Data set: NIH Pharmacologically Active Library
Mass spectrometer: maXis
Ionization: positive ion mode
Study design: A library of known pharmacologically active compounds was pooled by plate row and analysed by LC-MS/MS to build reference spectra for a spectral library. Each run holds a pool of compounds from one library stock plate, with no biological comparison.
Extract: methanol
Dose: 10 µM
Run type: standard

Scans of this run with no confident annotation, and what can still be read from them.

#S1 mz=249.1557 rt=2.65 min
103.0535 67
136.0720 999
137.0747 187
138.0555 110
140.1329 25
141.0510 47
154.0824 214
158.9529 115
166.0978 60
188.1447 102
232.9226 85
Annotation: Tentative composition C12H22N2NaO2+. Confidence 0.73.

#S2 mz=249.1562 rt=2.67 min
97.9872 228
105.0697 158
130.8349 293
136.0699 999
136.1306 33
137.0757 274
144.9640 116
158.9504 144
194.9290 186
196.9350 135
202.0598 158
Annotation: Ion formula C12H22N2NaO2+; adduct and structure open. A better scan would help confirm this. Some main peaks are unassigned, so the spectrum may be mixed.

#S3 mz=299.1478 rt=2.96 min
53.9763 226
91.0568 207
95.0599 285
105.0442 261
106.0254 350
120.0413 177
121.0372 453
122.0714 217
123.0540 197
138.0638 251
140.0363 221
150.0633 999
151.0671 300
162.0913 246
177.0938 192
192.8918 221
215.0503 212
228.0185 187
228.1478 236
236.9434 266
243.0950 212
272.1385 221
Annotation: Fragments: 228.1478 C14H18N3+, 162.0913 C10H12NO+, 105.0442 C6H5N2+, 95.0599 C5H7N2+. Ion formula C16H19N4O2+; adduct and structure open. Some main peaks are unassigned, so the spectrum may be mixed.

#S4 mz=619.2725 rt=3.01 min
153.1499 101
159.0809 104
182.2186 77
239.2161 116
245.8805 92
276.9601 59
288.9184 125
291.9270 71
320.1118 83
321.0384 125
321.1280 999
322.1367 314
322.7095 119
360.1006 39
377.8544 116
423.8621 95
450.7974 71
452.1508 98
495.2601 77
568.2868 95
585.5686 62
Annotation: Tentative composition C30H44NaO12+. Confidence 0.61.

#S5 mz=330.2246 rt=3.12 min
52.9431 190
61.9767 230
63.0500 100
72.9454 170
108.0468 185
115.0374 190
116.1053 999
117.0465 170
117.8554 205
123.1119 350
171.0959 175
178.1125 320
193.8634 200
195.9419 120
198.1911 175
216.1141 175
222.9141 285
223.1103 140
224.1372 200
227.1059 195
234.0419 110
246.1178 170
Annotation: Tentative composition C17H32NO5+. A better scan would help confirm this. Some main peaks are unassigned, so the spectrum may be mixed.

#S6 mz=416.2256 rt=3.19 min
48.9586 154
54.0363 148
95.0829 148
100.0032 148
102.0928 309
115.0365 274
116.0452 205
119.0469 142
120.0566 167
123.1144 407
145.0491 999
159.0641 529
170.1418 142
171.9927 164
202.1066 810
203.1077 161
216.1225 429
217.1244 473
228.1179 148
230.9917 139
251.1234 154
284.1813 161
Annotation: Mass differences fit C5H8O4 to 284.1813. C20H34NO8+; most likely C20H33NO8 as [M+H]+. No structure assigned. A better scan would help confirm this. Confidence 0.92.
Structure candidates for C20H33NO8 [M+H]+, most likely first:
- COC(=O)CCC(=O)OCCN1C(C)(C)CC(OC(=O)CCC(=O)O)CC1(C)C (in silico): 16%
- something else: 84%

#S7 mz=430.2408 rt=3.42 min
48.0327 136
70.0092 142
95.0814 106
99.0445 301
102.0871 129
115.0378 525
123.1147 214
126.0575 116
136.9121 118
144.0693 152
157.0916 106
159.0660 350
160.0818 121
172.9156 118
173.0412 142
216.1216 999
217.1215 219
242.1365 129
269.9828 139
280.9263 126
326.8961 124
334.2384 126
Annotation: Likely COC(=O)CCC(=O)OCCN1C(C)(C)CC(OC(=O)CCC(=O)OC)CC1(C)C (C21H35NO8, [M+H]+). A better scan would help confirm this. Confidence 0.73.
Structure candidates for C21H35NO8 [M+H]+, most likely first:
- COC(=O)CCC(=O)OCCN1C(C)(C)CC(OC(=O)CCC(=O)OC)CC1(C)C: 73%
- something else: 27%

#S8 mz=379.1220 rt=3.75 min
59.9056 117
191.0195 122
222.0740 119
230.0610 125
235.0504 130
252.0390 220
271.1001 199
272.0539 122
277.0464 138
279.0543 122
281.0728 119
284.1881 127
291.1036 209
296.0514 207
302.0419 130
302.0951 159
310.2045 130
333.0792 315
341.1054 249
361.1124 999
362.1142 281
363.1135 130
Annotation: Mass differences fit H2O to 361.1124, C2H6O to 333.0792. Main product ions: 361.1124 C17H15F6N2+, 333.0792 C15H11F6N2+, 296.0514 C12H8F6NO+. Tentatively mefloquine, OC(c1cc(C(F)(F)F)nc2c(C(F)(F)F)cccc12)C1CCCCN1 (C17H16F6N2O, [M+H]+). Confidence 0.58.
Structure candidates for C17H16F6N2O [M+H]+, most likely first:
- mefloquine, OC(c1cc(C(F)(F)F)nc2c(C(F)(F)F)cccc12)C1CCCCN1: 58%
- something else: 42%

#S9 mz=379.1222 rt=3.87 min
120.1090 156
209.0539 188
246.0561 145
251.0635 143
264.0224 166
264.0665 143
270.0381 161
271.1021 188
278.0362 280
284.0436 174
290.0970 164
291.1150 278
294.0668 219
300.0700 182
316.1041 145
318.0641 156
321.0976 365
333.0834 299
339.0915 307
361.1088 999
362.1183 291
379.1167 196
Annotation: Mass differences fit H2O to 361.1088. Tentatively mefloquine, OC(c1cc(C(F)(F)F)nc2c(C(F)(F)F)cccc12)C1CCCCN1 (C17H16F6N2O, [M+H]+). Confidence 0.58.
Structure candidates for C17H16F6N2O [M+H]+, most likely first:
- mefloquine, OC(c1cc(C(F)(F)F)nc2c(C(F)(F)F)cccc12)C1CCCCN1: 58%
- OCc1c(N2CCCCC2)c(C(F)(F)F)nc2c(C(F)(F)F)cccc12: 4%
- something else: 38%

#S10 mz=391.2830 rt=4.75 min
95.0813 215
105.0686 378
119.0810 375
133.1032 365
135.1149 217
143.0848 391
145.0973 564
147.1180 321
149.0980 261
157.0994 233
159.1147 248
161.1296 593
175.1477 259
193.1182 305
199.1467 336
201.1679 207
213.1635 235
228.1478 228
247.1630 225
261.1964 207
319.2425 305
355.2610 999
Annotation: Mass differences fit 2 H2O to 355.2610. Peaks explained: 355.2610 C24H35O2+, 143.0848 C11H11+. Ion formula C24H39O4+; adduct and structure open. Some main peaks are unassigned, so the spectrum may be mixed.

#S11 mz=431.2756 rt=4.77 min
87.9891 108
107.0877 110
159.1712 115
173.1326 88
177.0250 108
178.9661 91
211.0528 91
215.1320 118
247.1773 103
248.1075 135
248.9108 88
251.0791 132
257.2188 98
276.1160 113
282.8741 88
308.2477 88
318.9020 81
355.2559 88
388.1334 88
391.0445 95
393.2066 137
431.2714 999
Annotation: Tentative composition C24H40NaO5+. This ion alone may not settle the call. Some main peaks are unassigned, so the spectrum may be mixed.

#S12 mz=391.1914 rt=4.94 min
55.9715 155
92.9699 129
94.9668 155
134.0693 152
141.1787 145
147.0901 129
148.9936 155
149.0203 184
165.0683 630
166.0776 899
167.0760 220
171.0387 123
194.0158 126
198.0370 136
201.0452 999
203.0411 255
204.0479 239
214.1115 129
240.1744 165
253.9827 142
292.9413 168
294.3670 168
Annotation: Assigned ions: 240.1744 C17H22N+, 165.0683 C13H9+, 147.0901 C9H11N2+. C25H27ClN2, seen as [M+H]+; assigned to Meclizine, Cc1cccc(CN2CCN(C(c3ccccc3)c3ccc(Cl)cc3)CC2)c1.

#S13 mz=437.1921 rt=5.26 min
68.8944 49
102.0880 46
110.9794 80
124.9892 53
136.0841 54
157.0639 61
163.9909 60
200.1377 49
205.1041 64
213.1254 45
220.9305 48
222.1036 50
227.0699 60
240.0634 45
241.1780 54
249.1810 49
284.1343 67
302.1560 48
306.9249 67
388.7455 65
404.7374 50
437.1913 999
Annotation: Tentative composition C24H30NaO6+. This ion alone may not settle the call.

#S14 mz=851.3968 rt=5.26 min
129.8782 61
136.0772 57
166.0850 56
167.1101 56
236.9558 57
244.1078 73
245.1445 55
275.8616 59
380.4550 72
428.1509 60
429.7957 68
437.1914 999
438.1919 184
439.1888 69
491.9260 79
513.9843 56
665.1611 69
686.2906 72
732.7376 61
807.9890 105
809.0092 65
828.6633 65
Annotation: Tentative composition C48H60NaO12+. A better scan would help confirm this. Confidence 0.77.

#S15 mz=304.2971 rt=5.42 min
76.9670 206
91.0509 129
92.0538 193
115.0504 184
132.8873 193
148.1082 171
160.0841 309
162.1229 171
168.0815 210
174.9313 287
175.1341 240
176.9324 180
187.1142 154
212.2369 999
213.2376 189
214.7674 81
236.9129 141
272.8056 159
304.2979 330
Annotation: Likely Benzododecinium, CCCCCCCCCCCC[N+](C)(C)Cc1ccccc1 or a close isomer (C21H38N, [M]+). Some main peaks are unassigned, so the spectrum may be mixed.
